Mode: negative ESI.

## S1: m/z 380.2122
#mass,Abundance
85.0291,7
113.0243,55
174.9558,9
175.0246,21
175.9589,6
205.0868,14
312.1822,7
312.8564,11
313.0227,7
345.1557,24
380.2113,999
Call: Small ions: 113.0243 C5H5O3-, 85.0291 C4H5O2-. Often a marker: 113.0243 (hexuronic acid or hexose fragment); isomers are possible. No formula scored well. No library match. CE 15.

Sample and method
Source given for the study: Homo sapiens
Study: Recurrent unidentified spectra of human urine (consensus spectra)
